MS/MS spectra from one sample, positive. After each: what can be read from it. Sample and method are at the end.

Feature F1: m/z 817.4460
{"masses": [70.065, 74.060, 86.096, 136.076, 195.076, 199.107, 212.103, 227.103, 229.155, 277.129, 278.113, 295.139, 390.213, 408.223], "heights": [100, 18, 38, 24, 23, 21, 45, 21, 44, 25, 28, 78, 19, 25], "label": ["C4H8N+", "C3H8NO+", "C5H12N+", "C8H10NO+", "C9H11N2O3+", "C9H15N2O3+", "C9H14N3O3+", "", "C11H21N2O3+", "", "", "", "", ""]}
What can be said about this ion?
Ion formula probably C39H61N8O11+. It comes off at 2.8 min.

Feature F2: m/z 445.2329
{"masses": [72.081, 73.084, 89.107, 137.060, 138.063, 179.070, 249.160, 250.143, 251.147, 267.170, 268.173, 445.233], "heights": [61, 2, 2, 48, 4, 16, 5, 100, 17, 74, 12, 25], "label": ["C4H10N+", "", "", "C8H9O2+", "", "C10H11O3+", "C14H21N2O2+", "C14H20NO3+", "", "C14H23N2O3+", "", "C24H33N2O6+ (precursor)"]}
What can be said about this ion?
[M+H]+ of C24H32N2O6; best candidate, uncertain: JBIR-94, COc1cc(CCC(=O)NCCCCNC(=O)CCc2ccc(O)c(OC)c2)ccc1O. Class: Phenols. It comes off at 2.8 min.
Structure candidates for C24H32N2O6 [M+H]+, most likely first: JBIR-94, COc1cc(CCC(=O)NCCCCNC(=O)CCc2ccc(O)c(OC)c2)ccc1O, p=70%; other, p=30%

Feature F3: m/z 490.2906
{"masses": [72.081, 137.060, 138.063, 179.070, 249.159, 250.143, 251.147, 267.170, 268.173, 445.233, 446.236], "heights": [50, 34, 3, 11, 6, 100, 15, 78, 12, 58, 18], "label": ["C4H10N+", "C8H9O2+", "", "C10H11O3+", "C14H21N2O2+", "C14H20NO3+", "", "C14H23N2O3+", "", "C24H33N2O6+ (C2H7N lost)", ""]}
Best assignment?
Ion formula probably C26H40N3O6+. It comes off at 2.8 min.

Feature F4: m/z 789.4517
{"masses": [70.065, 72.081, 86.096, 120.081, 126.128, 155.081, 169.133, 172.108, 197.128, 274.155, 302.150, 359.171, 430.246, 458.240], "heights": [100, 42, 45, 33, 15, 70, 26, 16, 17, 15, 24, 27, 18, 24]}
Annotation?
By mass alone: 126.128 C8H16N+, 120.081 C8H10N+, 86.096 C5H12N+, 72.081 C4H10N+, 70.065 C4H8N+. No formula scored well. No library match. It comes off at 2.8 min.

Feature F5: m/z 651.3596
{"masses": [86.096, 116.071, 212.128, 228.102, 229.155, 264.123, 311.174, 339.170, 341.186, 359.196, 369.181, 387.191, 452.254, 482.264], "heights": [58, 59, 49, 26, 34, 80, 90, 39, 100, 85, 50, 44, 29, 35], "label": ["C5H12N+", "C5H10NO2+", "C11H18NO3+", "C14H14NO2+", "C11H21N2O3+", "C14H18NO4+", "C19H23N2O2+", "C20H23N2O3+", "C20H25N2O3+", "C20H27N2O4+", "C21H25N2O4+", "C21H27N2O5+", "", ""]}
What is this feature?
Ion formula probably C32H51N4O10+. It comes off at 2.9 min.

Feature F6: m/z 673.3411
{"masses": [70.065, 72.081, 86.097, 120.081, 138.052, 159.091, 304.115, 319.162, 364.220, 414.236, 511.289, 553.298, 554.305, 673.342], "heights": [19, 16, 30, 12, 13, 12, 12, 20, 12, 19, 30, 32, 12, 100], "label": ["C4H8N+", "C4H10N+", "C5H12N+", "C8H10N+", "C5H9NNaO2+", "C10H11N2+", "", "", "C17H31N3NaO4+", "", "C26H40N4NaO5+", "", "", "C32H50N4NaO10+ (precursor)"]}
What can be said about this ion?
Ion formula probably C32H50N4NaO10+. It comes off at 2.9 min.

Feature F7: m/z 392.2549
{"masses": [86.096, 120.081, 121.084, 149.023, 149.060, 151.039, 178.062, 195.065, 199.180, 227.176, 233.165, 234.168, 261.159, 279.171], "heights": [100, 72, 6, 24, 14, 17, 8, 12, 24, 10, 45, 7, 13, 6], "label": ["C5H12N+", "C8H10N+", "", "C8H5O3+", "C9H9O2+", "C8H7O3+", "", "C10H11O4+", "C11H23N2O+", "C12H23N2O2+", "C14H21N2O+", "", "C15H21N2O2+", "C15H23N2O3+"]}
What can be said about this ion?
[M+H]+ of C21H33N3O4; a weak lead is Leu-Phe-Ile, CCC(C)C(NC(=O)C(Cc1ccccc1)NC(=O)C(N)CC(C)C)C(=O)O or something close to it. It comes off at 2.9 min.
Structure candidates for C21H33N3O4 [M+H]+, most likely first: Ile-Phe-Ile, CCC(C)C(N)C(=O)NC(Cc1ccccc1)C(=O)NC(C(=O)O)C(C)CC, p=9%; Leu-Phe-Ile, CCC(C)C(NC(=O)C(Cc1ccccc1)NC(=O)C(N)CC(C)C)C(=O)O, p=7%; Leu-Phe-Leu, CC(C)CC(N)C(=O)NC(Cc1ccccc1)C(=O)NC(CC(C)C)C(=O)O, p=5%; Ile-Phe-Leu, CCC(C)C(N)C(=O)NC(Cc1ccccc1)C(=O)NC(CC(C)C)C(=O)O, p=3%; other, p=76%

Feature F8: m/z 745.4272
{"masses": [70.065, 86.097, 101.071, 120.081, 155.081, 187.108, 213.123, 230.130, 231.113, 244.129, 248.139, 258.124, 276.134, 389.218], "heights": [45, 100, 16, 20, 15, 61, 23, 20, 33, 27, 32, 23, 31, 39], "label": ["C4H8N+", "C5H12N+", "C4H9N2O+", "C8H10N+", "C7H11N2O2+", "C8H15N2O3+", "C10H17N2O3+", "C13H16N3O+", "C13H15N2O2+", "", "C13H18N3O2+", "C14H16N3O2+", "C14H18N3O3+", ""]}
Which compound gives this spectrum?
Ion formula probably C36H57N8O9+. Class: Polypeptides. It comes off at 2.9 min.

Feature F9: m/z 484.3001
{"masses": [70.065, 86.096, 95.060, 110.071, 112.087, 120.081, 140.068, 156.077, 159.092, 175.086, 306.158, 438.296, 466.291, 484.302], "heights": [12, 15, 7, 48, 6, 16, 6, 22, 8, 15, 6, 15, 6, 100], "label": ["C4H8N+", "C5H12N+", "C5H7N2+", "C5H8N3+", "C5H10N3+", "C8H10N+", "", "C6H10N3O2+", "C10H11N2+", "C10H11N2O+", "C16H22N2O4+•", "C23H40N3O5+ (CH2O2 lost)", "C24H40N3O6+ (H2O lost)", "C24H42N3O7+ (precursor)"]}
Which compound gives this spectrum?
Ion C24H42N3O7+, likely [M+H]+ of C24H41N3O7; structure open. Class: Carboxylic acids and derivatives. This scan alone may not settle the call. It comes off at 2.9 min.

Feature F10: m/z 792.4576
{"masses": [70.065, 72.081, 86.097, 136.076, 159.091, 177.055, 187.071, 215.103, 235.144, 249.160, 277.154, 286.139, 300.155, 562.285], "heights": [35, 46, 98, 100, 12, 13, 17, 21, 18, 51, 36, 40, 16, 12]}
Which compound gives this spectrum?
By mass alone: 159.091 C10H11N2+, 86.097 C5H12N+, 72.081 C4H10N+, 70.065 C4H8N+. No formula scored well. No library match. It comes off at 2.9 min.

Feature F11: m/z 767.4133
{"masses": [70.065, 72.081, 86.097, 110.071, 115.087, 116.070, 118.086, 120.081, 127.039, 130.050, 136.076, 137.059, 162.055, 542.283], "heights": [100, 33, 61, 9, 10, 16, 13, 14, 9, 9, 28, 10, 18, 9], "label": ["C4H8N+", "C4H10N+", "C5H12N+", "C5H8N3+", "C5H11N2O+", "C5H10NO2+", "C5H12NO2+", "C8H10N+", "C6H7O3+", "C5H8NO3+", "C8H10NO+", "C8H9O2+", "C9H8NO2+", ""]}
Annotation?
Ion formula probably C43H55N6O7+. It comes off at 2.9 min.
Structure candidates for C43H54N6O7 [M+H]+, most likely first: CC(C)CC(NC(=O)C(N)Cc1ccc(O)cc1)C(=O)NC(CC(C)C)C(=O)N1CCCC1C(=O)NCCCNc1cccc2c1C(=O)c1ccccc1C2=O, p=12%; other, p=88%

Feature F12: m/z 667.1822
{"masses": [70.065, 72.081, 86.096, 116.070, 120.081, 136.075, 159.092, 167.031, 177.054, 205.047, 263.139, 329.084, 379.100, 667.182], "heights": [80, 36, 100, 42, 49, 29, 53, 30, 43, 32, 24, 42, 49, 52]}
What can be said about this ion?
By mass alone: 120.081 C8H10N+, 116.070 C5H10NO2+, 86.096 C5H12N+, 72.081 C4H10N+, 70.065 C4H8N+. No formula scored well. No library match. It comes off at 2.9 min.

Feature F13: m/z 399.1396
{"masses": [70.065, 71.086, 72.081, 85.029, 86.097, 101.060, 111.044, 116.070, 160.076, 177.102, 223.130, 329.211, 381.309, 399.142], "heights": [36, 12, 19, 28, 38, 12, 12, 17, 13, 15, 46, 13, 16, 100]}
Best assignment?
By mass alone: 116.070 C5H10NO2+, 86.097 C5H12N+, 85.029 C4H5O2+, 72.081 C4H10N+, 71.086 C5H11+, 70.065 C4H8N+. Formula candidates: C17H23N2O9+ (86% of fragment height). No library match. It comes off at 2.9 min.

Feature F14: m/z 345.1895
{"masses": [70.066, 86.097, 116.071, 137.059, 273.167, 274.170, 345.188], "heights": [4, 3, 2, 2, 51, 8, 100], "label": ["", "", "", "", "C12H26NaO5+ (C3H4O2 lost)", "", "C15H30NaO7+ (precursor)"]}
Best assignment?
Ion C15H30NaO7+, likely [M+Na]+ of C15H30O7; structure open. This scan alone may not settle the call. It comes off at 2.9 min.
Structure candidates for C15H30O7 [M+Na]+, most likely first: CCCCOCCOCCOCCOCCOCCC(=O)O, p=35%; CC(O)COC(C)COC(C)COC(C)COCCC(=O)O, p=6%; other, p=59%

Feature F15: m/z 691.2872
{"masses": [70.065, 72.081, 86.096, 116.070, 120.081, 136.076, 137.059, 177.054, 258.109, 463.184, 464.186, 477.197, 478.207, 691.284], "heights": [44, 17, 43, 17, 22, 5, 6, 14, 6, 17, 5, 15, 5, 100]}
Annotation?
By mass alone: 120.081 C8H10N+, 116.070 C5H10NO2+, 86.096 C5H12N+, 72.081 C4H10N+, 70.065 C4H8N+. No formula scored well. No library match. It comes off at 2.9 min.

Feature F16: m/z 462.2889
{"masses": [56.050, 70.065, 86.097, 97.101, 102.055, 104.053, 120.081, 125.096, 133.032, 150.058, 151.062, 189.112, 205.159, 416.226], "heights": [11, 8, 11, 5, 5, 39, 7, 5, 44, 100, 6, 5, 5, 4], "label": ["C3H6N+", "C4H8N+", "C5H12N+", "C7H13+", "C4H8NO2+", "C4H10NS+", "C8H10N+", "C8H13O+", "C5H9O2S+", "C5H12NO2S+", "", "C9H17O4+", "C14H21O+", ""]}
What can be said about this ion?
Ion formula probably C23H44NO6S+. It comes off at 3.0 min.

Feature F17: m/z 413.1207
{"masses": [70.065, 72.081, 86.096, 116.070, 145.028, 147.044, 177.055, 178.058, 218.055, 220.133, 237.160, 238.163, 383.110, 413.121], "heights": [5, 6, 7, 7, 21, 7, 100, 10, 17, 9, 29, 4, 7, 37], "label": ["", "", "", "", "C9H5O2+", "C9H7O2+", "C10H9O3+", "", "C10H11NaO4+•", "", "", "", "C19H20NaO7+ (CH2O lost)", "C20H22NaO8+ (precursor)"]}
Annotation?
Ion C20H22NaO8+, likely [M+Na]+ of C20H22O8; structure open. It comes off at 3.0 min.

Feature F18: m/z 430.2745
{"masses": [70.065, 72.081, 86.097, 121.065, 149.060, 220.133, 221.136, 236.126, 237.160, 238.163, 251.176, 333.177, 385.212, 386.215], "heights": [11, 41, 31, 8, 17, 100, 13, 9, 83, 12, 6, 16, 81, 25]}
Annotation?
By mass alone: 86.097 C5H12N+, 72.081 C4H10N+, 70.065 C4H8N+. No formula scored well. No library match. It comes off at 3.0 min.

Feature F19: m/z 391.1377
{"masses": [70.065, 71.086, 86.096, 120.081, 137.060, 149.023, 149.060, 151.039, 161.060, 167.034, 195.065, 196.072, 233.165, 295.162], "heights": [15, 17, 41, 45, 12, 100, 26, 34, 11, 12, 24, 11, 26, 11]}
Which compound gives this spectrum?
By mass alone: 120.081 C8H10N+, 86.096 C5H12N+, 71.086 C5H11+, 70.065 C4H8N+. No formula scored well. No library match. It comes off at 3.0 min.

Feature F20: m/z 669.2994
{"masses": [70.065, 72.081, 86.096, 145.028, 149.060, 177.055, 178.058, 181.086, 201.054, 209.081, 210.087, 215.139, 265.154, 267.170], "heights": [9, 6, 8, 27, 9, 100, 9, 7, 13, 33, 6, 5, 11, 6], "label": ["C4H8N+", "C4H10N+", "C5H12N+", "C9H5O2+", "C9H9O2+", "C10H9O3+", "", "C10H13O3+", "C12H9O3+", "C11H13O4+", "", "C10H19N2O3+", "C14H21N2O3+", "C14H23N2O3+"]}
Identity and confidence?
Ion formula probably C35H45N2O11+. This scan alone may not settle the call. It comes off at 3.0 min.

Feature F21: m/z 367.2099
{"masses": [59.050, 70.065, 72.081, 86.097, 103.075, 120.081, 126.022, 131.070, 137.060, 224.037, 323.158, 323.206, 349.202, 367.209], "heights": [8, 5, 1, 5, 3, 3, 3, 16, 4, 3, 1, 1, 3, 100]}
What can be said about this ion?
Mass differences fit H2O to 349.202. By mass alone: 120.081 C8H10N+, 86.097 C5H12N+, 72.081 C4H10N+, 70.065 C4H8N+, 59.050 C3H7O+. No formula scored well. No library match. It comes off at 3.0 min.

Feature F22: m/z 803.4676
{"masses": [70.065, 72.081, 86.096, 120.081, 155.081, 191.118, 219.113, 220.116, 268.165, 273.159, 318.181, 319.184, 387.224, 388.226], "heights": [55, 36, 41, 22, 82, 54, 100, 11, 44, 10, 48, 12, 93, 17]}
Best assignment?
By mass alone: 120.081 C8H10N+, 86.096 C5H12N+, 72.081 C4H10N+, 70.065 C4H8N+. No formula scored well. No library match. It comes off at 3.0 min.

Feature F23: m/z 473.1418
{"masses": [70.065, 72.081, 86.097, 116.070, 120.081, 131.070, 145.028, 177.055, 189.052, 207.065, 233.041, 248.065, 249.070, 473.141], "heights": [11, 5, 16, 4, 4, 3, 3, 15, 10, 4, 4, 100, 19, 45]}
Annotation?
By mass alone: 86.097 C5H12N+, 70.065 C4H8N+. No formula scored well. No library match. It comes off at 3.0 min.

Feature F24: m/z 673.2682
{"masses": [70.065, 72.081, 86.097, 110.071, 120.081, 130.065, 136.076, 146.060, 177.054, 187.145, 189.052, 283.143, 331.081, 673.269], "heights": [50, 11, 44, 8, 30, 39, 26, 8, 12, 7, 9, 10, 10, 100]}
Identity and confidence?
By mass alone: 130.065 C9H8N+, 120.081 C8H10N+, 86.097 C5H12N+, 72.081 C4H10N+, 70.065 C4H8N+. No formula scored well. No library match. It comes off at 3.0 min.

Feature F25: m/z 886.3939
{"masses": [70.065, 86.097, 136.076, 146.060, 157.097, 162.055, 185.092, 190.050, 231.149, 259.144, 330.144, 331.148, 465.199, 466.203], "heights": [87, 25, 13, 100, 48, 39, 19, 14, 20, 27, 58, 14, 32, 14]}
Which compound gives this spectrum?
By mass alone: 86.097 C5H12N+, 70.065 C4H8N+. No formula scored well. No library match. It comes off at 3.0 min.

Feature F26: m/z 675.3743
{"masses": [70.065, 86.097, 120.081, 185.092, 196.060, 213.087, 215.139, 217.133, 233.166, 245.129, 333.062, 360.155, 361.158, 473.239], "heights": [35, 31, 100, 15, 6, 20, 16, 7, 8, 6, 17, 37, 8, 8], "label": ["C4H8N+", "C5H12N+", "C8H10N+", "C8H13N2O3+", "C9H10NO4+", "", "C10H19N2O3+", "C13H17N2O+", "C14H21N2O+", "C14H17N2O2+", "", "C18H22N3O5+", "", "C24H33N4O6+"]}
Which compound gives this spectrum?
Ion C33H51N6O9+, likely [M+H]+ of C33H50N6O9; structure open. This scan alone may not settle the call. It comes off at 3.1 min.

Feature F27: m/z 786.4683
{"masses": [70.065, 72.081, 86.096, 101.071, 109.028, 146.060, 155.118, 162.055, 183.113, 200.139, 216.097, 228.134, 329.181, 341.218], "heights": [31, 11, 100, 24, 14, 14, 8, 39, 7, 94, 26, 49, 7, 20], "label": ["C4H8N+", "C4H10N+", "C5H12N+", "C4H9N2O+", "C6H5O2+", "C9H8NO+", "C8H15N2O+", "C9H8NO2+", "C9H15N2O2+", "C9H18N3O2+", "C8H14N3O4+", "C10H18N3O3+", "", ""]}
What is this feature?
Ion C35H64N9O11+, likely [M+H]+ of C35H63N9O11; structure open. Class: Carboxylic acids and derivatives. It comes off at 3.1 min.

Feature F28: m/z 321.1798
{"masses": [83.086, 108.081, 126.091, 150.091, 151.075, 156.138, 168.102, 172.097, 178.086, 196.097, 229.122, 247.133, 275.175, 303.169], "heights": [9, 20, 21, 23, 100, 18, 35, 10, 23, 12, 11, 40, 10, 14], "label": ["C6H11+", "C7H10N+", "C7H12NO+", "C9H12NO+", "C9H11O2+", "C9H18NO+", "C9H14NO2+", "C8H14NO3+", "C10H12NO2+", "C10H14NO3+", "C15H17O2+ (C2H8N2O2 lost)", "C15H19O3+ (C2H6N2O lost)", "C16H23N2O2+ (CH2O2 lost)", "C17H23N2O3+ (H2O lost)"]}
Which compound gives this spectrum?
Ion C17H25N2O4+, likely [M+H]+ of C17H24N2O4; structure open. This scan alone may not settle the call. It comes off at 3.1 min.

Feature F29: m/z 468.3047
{"masses": [67.055, 70.065, 81.070, 86.096, 95.060, 98.984, 109.101, 110.071, 156.077, 157.081, 177.054, 277.215, 422.301, 468.306], "heights": [6, 10, 7, 13, 5, 11, 7, 83, 94, 6, 6, 10, 12, 100], "label": ["C5H7+", "C4H8N+", "C6H9+", "C5H12N+", "C5H7N2+", "", "C8H13+", "C5H8N3+", "C6H10N3O2+", "", "C10H9O3+", "", "C23H40N3O4+ (CH2O2 lost)", "C24H42N3O6+ (precursor)"]}
Identity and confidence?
Ion C24H42N3O6+, likely [M+H]+ of C24H41N3O6; structure open. Class: Carboxylic acids and derivatives. It comes off at 3.1 min.

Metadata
Source: Mus musculus
Instrument: Q Exactive
This injection: strain: C57BL/6N; method: C18 UHPLC, Q Exactive, positive mode; material: feces
Study: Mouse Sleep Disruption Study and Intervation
Tags: Sleep Disruption
